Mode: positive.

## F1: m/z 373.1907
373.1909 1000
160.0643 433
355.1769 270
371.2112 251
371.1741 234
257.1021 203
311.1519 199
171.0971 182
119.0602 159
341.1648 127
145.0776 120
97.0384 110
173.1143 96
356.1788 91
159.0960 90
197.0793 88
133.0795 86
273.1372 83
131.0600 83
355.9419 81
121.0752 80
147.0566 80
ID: Precursor loses CH4O to 341.1648. Small ions: 131.0600 C8H7N2+, 119.0602 C7H7N2+. Formula: undetermined. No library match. Retention time: 3.7 min.

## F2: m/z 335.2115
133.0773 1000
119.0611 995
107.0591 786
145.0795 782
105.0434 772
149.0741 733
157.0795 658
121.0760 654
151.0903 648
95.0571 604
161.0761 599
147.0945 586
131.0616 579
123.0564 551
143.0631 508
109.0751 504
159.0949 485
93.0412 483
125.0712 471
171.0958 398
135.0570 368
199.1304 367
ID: Small ions: 125.0712 C6H9N2O+. Formula: undetermined. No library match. Retention time: 3.5 min.

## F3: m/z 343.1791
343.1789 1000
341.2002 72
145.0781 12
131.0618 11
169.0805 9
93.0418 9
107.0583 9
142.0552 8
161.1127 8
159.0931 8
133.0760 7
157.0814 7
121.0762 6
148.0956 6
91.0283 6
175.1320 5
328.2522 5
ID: Formula: undetermined. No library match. Retention time: 3.4 min.

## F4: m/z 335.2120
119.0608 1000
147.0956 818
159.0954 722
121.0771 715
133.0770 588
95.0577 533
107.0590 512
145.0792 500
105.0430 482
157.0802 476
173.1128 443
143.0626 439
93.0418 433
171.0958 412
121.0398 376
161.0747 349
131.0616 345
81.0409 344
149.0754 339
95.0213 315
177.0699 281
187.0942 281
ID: Small ions: 119.0608 C7H7N2+. Formula: undetermined. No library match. Retention time: 4.0 min.

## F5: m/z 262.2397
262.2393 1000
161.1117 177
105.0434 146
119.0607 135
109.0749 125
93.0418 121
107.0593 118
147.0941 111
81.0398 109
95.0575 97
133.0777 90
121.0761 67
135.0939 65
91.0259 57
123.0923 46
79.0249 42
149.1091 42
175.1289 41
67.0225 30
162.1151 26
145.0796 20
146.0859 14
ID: Formula: undetermined. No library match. Retention time: 3.4 min.

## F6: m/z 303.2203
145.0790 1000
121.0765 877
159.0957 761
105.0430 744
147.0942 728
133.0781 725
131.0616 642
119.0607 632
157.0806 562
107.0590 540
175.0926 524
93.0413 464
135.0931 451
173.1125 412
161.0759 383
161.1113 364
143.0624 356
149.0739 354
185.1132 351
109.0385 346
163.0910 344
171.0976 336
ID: Formula: undetermined. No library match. Retention time: 3.6 min.

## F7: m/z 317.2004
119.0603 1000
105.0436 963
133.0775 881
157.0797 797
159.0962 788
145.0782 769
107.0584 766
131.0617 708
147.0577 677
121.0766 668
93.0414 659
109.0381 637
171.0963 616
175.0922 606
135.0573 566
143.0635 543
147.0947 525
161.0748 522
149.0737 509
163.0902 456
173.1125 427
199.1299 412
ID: Small ions: 119.0603 C7H7N2+. Formula: undetermined. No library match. Retention time: 3.5 min.

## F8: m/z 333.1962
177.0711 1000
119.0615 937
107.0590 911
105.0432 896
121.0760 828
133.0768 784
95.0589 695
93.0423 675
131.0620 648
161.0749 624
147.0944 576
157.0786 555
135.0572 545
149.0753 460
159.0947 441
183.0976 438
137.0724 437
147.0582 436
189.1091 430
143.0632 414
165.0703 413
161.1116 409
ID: Small ions: 165.0703 C13H9+. Formula: undetermined. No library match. Retention time: 3.9 min.

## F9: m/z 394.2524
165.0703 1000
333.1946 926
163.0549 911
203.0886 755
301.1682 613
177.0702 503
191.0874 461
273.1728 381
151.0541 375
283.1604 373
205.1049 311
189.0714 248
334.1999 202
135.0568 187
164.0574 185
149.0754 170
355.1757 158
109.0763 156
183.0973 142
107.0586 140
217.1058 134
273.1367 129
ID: Small ions: 165.0703 C13H9+, 109.0763 C6H9N2+. Formula: undetermined. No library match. Retention time: 3.5 min.

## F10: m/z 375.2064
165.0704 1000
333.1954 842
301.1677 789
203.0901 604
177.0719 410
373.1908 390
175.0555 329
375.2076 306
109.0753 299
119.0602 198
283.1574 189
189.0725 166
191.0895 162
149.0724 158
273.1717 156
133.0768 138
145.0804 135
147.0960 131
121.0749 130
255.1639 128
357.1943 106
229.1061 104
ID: Tentative composition C16H31N4O4S+. Retention time: 3.2 min.
Peak assignments: 109.0753: C6H9N2+; 119.0602: C7H7N2+; 147.0960: C6H15N2S+; 165.0704: C13H9+; 189.0725: C12H13S+ loss of C4H18N4O4; 191.0895: C12H15S+ loss of C4H16N4O4; 229.1061: C9H15N3O4+•; 255.1639: C12H23N4S+ loss of C4H8O4; 273.1717: C15H21N4O+ loss of CH10O3S; 333.1954: C14H29N4O3S+ loss of C2H2O; 357.1943: C16H29N4O3S+ loss of H2O; 375.2076: C16H31N4O4S+ precursor
Candidates for C16H30N4O4S [M+H]+, with the chance of each: CC(=O)NC1CN(CCC(C)C)CC2CC(NS(C)(=O)=O)CN2C1=O (0.20); CC(=O)NC1CN(CC(C)(C)C)CC2CC(NS(C)(=O)=O)CN2C1=O (0.09); something else (0.71)

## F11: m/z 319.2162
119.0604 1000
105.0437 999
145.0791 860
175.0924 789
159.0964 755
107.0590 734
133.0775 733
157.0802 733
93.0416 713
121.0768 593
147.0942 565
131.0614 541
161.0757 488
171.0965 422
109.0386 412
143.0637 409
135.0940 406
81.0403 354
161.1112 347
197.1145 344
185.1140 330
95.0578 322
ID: Small ions: 119.0604 C7H7N2+. Formula: undetermined. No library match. Retention time: 3.8 min.

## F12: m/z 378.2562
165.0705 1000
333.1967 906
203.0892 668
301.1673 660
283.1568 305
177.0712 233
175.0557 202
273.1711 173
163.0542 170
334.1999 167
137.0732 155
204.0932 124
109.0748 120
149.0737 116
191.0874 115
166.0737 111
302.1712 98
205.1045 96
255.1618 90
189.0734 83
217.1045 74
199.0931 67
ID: Precursor loses C2H7N to 333.1967. Formula: undetermined. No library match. Retention time: 3.2 min.

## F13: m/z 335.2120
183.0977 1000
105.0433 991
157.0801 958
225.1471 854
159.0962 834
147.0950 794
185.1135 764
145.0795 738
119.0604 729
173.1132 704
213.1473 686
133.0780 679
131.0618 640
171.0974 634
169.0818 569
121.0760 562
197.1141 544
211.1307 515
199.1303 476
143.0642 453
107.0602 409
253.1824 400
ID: Small ions: 119.0604 C7H7N2+, 107.0602 C6H7N2+. Formula: undetermined. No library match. Retention time: 3.2 min.

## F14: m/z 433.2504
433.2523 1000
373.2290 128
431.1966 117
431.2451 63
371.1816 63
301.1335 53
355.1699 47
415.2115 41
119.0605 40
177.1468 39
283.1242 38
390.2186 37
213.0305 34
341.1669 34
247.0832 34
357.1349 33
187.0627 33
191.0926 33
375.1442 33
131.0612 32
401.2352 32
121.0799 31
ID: Precursor loses C2H4O2 to 373.2290. Small ions: 119.0605 C7H7N2+. Formula: undetermined. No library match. Retention time: 3.6 min.

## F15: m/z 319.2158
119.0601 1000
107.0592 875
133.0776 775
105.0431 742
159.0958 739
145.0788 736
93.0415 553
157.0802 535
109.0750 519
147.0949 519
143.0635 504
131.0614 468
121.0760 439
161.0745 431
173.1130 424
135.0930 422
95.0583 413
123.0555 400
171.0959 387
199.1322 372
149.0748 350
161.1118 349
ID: Small ions: 119.0601 C7H7N2+. Formula: undetermined. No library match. Retention time: 3.1 min.

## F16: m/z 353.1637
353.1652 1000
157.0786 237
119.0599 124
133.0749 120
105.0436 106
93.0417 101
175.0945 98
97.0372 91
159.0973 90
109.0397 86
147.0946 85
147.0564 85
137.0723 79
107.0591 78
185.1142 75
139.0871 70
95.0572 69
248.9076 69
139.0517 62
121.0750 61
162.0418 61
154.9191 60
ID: Small ions: 139.0871 C7H11N2O+, 119.0599 C7H7N2+, 109.0397 C5H5N2O+. Formula: undetermined. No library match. Retention time: 3.1 min.

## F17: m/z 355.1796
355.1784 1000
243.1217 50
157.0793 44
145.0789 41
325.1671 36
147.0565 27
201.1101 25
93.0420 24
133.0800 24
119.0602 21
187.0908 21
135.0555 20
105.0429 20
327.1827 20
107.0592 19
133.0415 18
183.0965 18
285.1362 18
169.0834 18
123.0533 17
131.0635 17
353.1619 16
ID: Small ions: 119.0602 C7H7N2+. Formula: undetermined. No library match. Retention time: 3.9 min.

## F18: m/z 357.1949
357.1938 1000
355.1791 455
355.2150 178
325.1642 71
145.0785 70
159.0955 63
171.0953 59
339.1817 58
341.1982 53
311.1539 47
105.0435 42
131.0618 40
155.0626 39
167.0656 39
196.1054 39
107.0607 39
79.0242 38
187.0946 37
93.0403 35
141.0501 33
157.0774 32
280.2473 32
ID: Small ions: 107.0607 C6H7N2+. Formula: undetermined. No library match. Retention time: 3.5 min.

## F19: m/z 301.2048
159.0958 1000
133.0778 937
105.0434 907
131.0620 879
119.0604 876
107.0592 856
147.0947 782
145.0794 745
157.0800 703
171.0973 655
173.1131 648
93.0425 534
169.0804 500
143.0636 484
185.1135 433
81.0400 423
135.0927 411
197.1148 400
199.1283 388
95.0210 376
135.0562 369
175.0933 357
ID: Formula: undetermined. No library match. Retention time: 4.0 min.

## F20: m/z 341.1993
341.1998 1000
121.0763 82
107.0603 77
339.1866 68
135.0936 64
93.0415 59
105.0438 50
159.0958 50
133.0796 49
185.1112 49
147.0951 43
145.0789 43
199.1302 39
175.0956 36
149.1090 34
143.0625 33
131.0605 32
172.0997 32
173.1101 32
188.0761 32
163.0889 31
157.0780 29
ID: Small ions: 131.0605 C8H7N2+, 107.0603 C6H7N2+. Formula: undetermined. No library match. Retention time: 3.5 min.

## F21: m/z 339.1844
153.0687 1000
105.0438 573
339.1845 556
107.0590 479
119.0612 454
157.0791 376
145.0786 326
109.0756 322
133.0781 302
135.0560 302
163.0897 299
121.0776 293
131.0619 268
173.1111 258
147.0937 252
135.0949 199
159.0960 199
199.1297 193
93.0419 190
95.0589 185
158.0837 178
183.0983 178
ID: Small ions: 109.0756 C6H9N2+. Formula: undetermined. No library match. Retention time: 3.4 min.

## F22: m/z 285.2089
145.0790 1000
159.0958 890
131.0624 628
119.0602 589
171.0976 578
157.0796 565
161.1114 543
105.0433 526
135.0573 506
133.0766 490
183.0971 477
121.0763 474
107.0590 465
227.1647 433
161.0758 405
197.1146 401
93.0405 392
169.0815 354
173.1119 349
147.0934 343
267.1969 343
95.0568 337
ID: Precursor loses H2O to 267.1969. Small ions: 119.0602 C7H7N2+. Formula: undetermined. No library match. Retention time: 3.7 min.

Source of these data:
Organism: Sarcophyton glaucum
Acquired on: maXis
Method: C18 reverse phase, ESI positive, maXis
Material: soft coral tissue, dried
Genotype: clade F
Extract: dichloromethane-methanol (1:1)
Latitude and longitude as deposited: 6.98 N, 134.22 E
Dataset: Sarcophyton coral samples from Palau
Tags: coral
